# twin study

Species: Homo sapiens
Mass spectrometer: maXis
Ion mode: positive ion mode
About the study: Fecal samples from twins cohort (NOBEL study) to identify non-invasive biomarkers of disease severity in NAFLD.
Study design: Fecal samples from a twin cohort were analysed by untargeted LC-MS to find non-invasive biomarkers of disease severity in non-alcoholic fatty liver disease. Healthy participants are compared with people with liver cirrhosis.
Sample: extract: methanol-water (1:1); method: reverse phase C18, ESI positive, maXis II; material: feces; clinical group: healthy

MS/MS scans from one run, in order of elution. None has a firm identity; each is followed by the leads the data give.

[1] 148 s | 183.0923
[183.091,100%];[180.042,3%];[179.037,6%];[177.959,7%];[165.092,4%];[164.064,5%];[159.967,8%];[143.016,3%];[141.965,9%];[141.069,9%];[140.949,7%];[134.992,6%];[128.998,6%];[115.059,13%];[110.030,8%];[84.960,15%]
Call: The ion is C12H11N2+. This scan alone may not settle the call.

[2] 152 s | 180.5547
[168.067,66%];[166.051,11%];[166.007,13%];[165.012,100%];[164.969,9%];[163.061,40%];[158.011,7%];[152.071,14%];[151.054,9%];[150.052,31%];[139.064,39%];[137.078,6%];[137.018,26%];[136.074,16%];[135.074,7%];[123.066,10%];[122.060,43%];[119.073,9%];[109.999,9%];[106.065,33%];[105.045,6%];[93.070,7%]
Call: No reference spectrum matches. No confident formula.

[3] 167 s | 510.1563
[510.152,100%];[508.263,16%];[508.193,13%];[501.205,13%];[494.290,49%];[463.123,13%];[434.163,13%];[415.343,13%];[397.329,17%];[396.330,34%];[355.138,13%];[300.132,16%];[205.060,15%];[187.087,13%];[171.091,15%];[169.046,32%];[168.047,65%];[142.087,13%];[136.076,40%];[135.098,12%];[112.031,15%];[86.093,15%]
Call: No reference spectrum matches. No confident formula. By mass alone: 136.076 C8H10NO+.

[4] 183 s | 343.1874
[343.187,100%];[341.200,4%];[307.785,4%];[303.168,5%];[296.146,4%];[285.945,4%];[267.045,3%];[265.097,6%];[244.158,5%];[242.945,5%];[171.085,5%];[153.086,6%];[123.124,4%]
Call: Best ion formula, uncertain: C19H28NaO4+. Another ion of the same compound would help confirm this.

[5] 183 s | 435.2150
[433.244,7%];[433.127,6%];[416.343,6%];[415.340,15%];[414.335,40%];[403.189,6%];[397.319,7%];[303.048,6%];[235.099,8%];[231.158,7%];[208.095,17%];[207.091,100%] (C14H11N2+);[206.083,17%] (C14H10N2+•);[205.077,6%];[185.129,10%];[181.158,6%] (C12H21O+);[180.082,15%];[179.062,5%];[178.071,7%] (C7H8N5O+);[133.056,6%];[111.085,6%];[86.098,7%]
Call: Best ion formula, uncertain: C23H27N6O3+.

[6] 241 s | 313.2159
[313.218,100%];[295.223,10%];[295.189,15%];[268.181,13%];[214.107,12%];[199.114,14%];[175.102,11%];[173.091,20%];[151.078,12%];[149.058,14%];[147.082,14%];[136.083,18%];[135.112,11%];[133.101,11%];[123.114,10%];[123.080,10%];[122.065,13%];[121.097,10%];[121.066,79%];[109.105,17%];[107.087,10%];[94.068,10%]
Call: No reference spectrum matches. No confident formula. By mass alone: 133.101 C10H13+, 121.097 C4H13N2O2+.
